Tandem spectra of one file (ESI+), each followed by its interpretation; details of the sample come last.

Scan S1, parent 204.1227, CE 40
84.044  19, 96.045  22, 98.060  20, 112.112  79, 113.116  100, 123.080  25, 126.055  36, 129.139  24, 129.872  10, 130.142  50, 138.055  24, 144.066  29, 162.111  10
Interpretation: Ion formula C9H18NO4+; adduct and structure open. This scan alone may not settle the call. (p = 0.97) The spectrum may be mixed. RT 7.3 min.
Assigned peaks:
  84.044 C4H6NO+ (loss of C5H12O3)
  96.045 C5H6NO+ (loss of C4H12O3)
  98.060 C5H8NO+ (loss of C4H10O3)
  112.112 C7H14N+ (loss of C2H4O4)
  123.080 C8H11O+ (loss of CH7NO3)
  126.055 C6H8NO2+ (loss of C3H10O2)
  138.055 C7H8NO2+ (loss of C2H10O2)
  144.066 C6H10NO3+ (loss of C3H8O)
Possible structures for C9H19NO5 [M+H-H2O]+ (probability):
  6-(hydroxymethyl)-3-(propan-2-ylamino)oxane-2,4,5-triol, CC(C)NC1C(O)OC(CO)C(O)C1O 6%
  3-amino-6-(hydroxymethyl)-4-propan-2-yloxyoxane-2,5-diol, CC(C)OC1C(N)C(O)OC(CO)C1O 4%
  other 90%

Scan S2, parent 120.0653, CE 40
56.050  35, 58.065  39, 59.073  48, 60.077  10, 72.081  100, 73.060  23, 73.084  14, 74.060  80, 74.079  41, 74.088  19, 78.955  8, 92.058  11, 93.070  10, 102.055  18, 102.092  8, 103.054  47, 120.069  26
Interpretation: Ion C4H10NO3+, likely [M+H]+ of C4H9NO3; structure open. The spectrum may be mixed. RT 7.8 min.

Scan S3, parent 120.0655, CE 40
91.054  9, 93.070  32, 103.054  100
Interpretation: Ion formula C4H10NO3+; adduct and structure open. This scan alone may not settle the call. The spectrum may be mixed. RT 7.2 min.

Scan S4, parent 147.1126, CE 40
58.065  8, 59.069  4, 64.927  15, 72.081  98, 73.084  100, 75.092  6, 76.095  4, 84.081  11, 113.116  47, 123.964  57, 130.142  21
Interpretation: Ion formula C6H15N2O2+; adduct and structure open. Some main peaks are unassigned, so the spectrum may be mixed. The spectrum may be mixed. RT 7.6 min.

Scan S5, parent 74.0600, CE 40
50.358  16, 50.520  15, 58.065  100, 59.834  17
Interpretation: Ion formula C3H8NO+; adduct and structure open. Possibly formed in the source. The spectrum may be mixed. RT 7.7 min.

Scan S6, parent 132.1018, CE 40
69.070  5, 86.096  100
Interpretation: Tentatively Isoleucine, CCC(C)C(N)C(=O)O or a related isomer (C6H13NO2, [M+H]+). Likely class: Carboxylic acids and derivatives. (p = 0.53). RT 7.5 min.
Assigned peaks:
  69.070 C5H9+ (loss of CH5NO2)
  86.096 C5H12N+ (loss of CH2O2)
Possible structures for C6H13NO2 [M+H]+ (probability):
  Isoleucine, CCC(C)C(N)C(=O)O 32%
  Leucine, CC(C)CC(N)C(=O)O 9%
  Norleucine, CCCCC(N)C(=O)O 3%
  other 56%

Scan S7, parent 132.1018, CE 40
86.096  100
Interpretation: Ion C6H14NO2+, likely [M+H]+ of C6H13NO2; structure open. Likely class: Carboxylic acids and derivatives. This scan alone may not settle the call. (p = 0.92). RT 7.3 min.
Assigned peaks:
  86.096 C5H12N+ (loss of CH2O2)
Possible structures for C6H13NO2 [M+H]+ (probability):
  Isoleucine, CCC(C)C(N)C(=O)O 48%
  Leucine, CC(C)CC(N)C(=O)O 8%
  Norleucine, CCCCC(N)C(=O)O 3%
  other 41%

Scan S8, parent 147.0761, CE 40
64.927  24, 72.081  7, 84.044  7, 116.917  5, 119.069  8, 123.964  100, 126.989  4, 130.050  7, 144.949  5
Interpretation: Ion formula C5H11N2O3+; adduct and structure open. Some main peaks are unassigned, so the spectrum may be mixed. The spectrum may be mixed. RT 7.2 min.

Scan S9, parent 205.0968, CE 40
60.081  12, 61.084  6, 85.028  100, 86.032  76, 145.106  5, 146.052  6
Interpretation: [M+H]+ of C11H12N2O2, probably Tryptophan, NC(Cc1c[nH]c2ccccc12)C(=O)O. This scan alone may not settle the call. (p = 0.82) The spectrum may be mixed. RT 8.0 min.
Assigned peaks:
  85.028 C4H5O2+ (loss of C7H8N2)
Possible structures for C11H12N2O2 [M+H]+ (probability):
  Tryptophan, NC(Cc1c[nH]c2ccccc12)C(=O)O 82%
  other 18%

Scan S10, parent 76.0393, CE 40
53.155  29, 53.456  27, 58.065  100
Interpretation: Ion formula probably C2H6NO2+. This scan alone may not settle the call. Some main peaks are unassigned, so the spectrum may be mixed. RT 7.1 min.

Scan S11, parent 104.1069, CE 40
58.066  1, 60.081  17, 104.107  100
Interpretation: [M]+ of C5H14NO: Choline, C[N+](C)(C)CCO. Likely class: Organonitrogen compounds. (p = 0.93). RT 7.8 min.
Assigned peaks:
  58.066 C3H8N+ dimethyliminium
  60.081 C3H10N+ protonated trimethylamine
  104.107 precursor
Possible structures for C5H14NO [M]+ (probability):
  Choline, C[N+](C)(C)CCO 93%
  other 7%

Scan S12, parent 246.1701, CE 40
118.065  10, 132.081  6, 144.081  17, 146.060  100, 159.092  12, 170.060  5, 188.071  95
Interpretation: Ion formula probably C12H24NO4+. This scan alone may not settle the call. Some main peaks are unassigned, so the spectrum may be mixed. RT 7.3 min.

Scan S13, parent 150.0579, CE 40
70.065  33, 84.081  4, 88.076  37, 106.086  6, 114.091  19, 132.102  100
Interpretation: Low-mass fragments fit 88.076 C4H10NO+, 70.065 C4H8N+. The spectrum may be mixed. RT 6.9 min.

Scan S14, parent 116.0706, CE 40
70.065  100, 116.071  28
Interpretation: Ion C5H10NO2+, likely [M+H]+ of C5H9NO2; structure open. Likely class: Carboxylic acids and derivatives. (p = 0.77). RT 7.5 min.
Assigned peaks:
  70.065 C4H8N+ (loss of CH2O2)
  116.071 precursor
Possible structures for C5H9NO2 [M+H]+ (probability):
  Proline, O=C(O)C1CCCN1 34%
  other 66%

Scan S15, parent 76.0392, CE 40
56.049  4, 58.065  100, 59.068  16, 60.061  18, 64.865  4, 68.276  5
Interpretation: Ion formula probably C2H6NO2+. Some main peaks are unassigned, so the spectrum may be mixed. The spectrum may be mixed. RT 7.9 min.

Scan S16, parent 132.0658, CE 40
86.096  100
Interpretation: Ion formula C5H10NO3+; adduct and structure open. This scan alone may not settle the call. Some main peaks are unassigned, so the spectrum may be mixed. The spectrum may be mixed. RT 7.4 min.

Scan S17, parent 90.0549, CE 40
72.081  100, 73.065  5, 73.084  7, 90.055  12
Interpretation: Ion formula probably C3H8NO2+. Some main peaks are unassigned, so the spectrum may be mixed. RT 7.5 min.

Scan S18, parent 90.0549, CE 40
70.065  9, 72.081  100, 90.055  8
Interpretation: Ion formula C3H8NO2+; adduct and structure open. Some main peaks are unassigned, so the spectrum may be mixed. RT 7.1 min.

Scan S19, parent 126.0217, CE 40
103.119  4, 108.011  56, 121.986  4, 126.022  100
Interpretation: Ion C2H8NO3S+, likely [M+H]+ of C2H7NO3S; structure open. (p = 0.82). RT 8.1 min.
Assigned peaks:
  108.011 C2H6NO2S+ (loss of H2O)
  126.022 precursor
Possible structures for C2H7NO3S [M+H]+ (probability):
  Taurine, NCCS(=O)(=O)O 47%
  other 53%

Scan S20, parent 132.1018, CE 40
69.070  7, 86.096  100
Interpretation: Ion C6H14NO2+, likely [M+H]+ of C6H13NO2; structure open. Likely class: Carboxylic acids and derivatives. (p = 0.88). RT 7.6 min.
Assigned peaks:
  69.070 C5H9+ (loss of CH5NO2)
  86.096 C5H12N+ (loss of CH2O2)
Possible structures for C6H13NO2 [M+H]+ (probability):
  Norleucine, CCCCC(N)C(=O)O 30%
  Leucine, CC(C)CC(N)C(=O)O 11%
  Isoleucine, CCC(C)C(N)C(=O)O 4%
  other 55%

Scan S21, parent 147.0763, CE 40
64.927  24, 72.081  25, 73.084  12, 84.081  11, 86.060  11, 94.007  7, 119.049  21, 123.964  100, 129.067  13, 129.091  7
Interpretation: Ion formula C5H11N2O3+; adduct and structure open. Some main peaks are unassigned, so the spectrum may be mixed. The spectrum may be mixed. RT 7.8 min.

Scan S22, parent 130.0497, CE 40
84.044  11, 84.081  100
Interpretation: Ion C5H8NO3+, likely [M+H]+ of C5H7NO3; structure open. Some main peaks are unassigned, so the spectrum may be mixed. The spectrum may be mixed. RT 7.6 min.

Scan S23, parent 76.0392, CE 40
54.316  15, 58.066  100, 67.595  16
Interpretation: Ion formula probably C2H6NO2+. This scan alone may not settle the call. Some main peaks are unassigned, so the spectrum may be mixed. RT 7.5 min.

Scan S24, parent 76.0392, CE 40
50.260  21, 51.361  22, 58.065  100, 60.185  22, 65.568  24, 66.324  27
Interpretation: Ion formula probably C2H6NO2+. This scan alone may not settle the call. Some main peaks are unassigned, so the spectrum may be mixed. RT 7.3 min.

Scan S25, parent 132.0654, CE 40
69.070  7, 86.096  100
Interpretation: Ion formula C5H10NO3+; adduct and structure open. This scan alone may not settle the call. Some main peaks are unassigned, so the spectrum may be mixed. The spectrum may be mixed. RT 7.2 min.

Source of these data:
Species: Mus musculus
Mass spectrometer: Thermo Q Exactive Orbitrap
Sample metadata: genotype: control (Arg1fl/fl); material: tumor interstitial fluid (pancreatic ductal adenocarcinoma); chromatography: HILIC; XBridge Amide (100 x 4.6mm,3.5um)
Title: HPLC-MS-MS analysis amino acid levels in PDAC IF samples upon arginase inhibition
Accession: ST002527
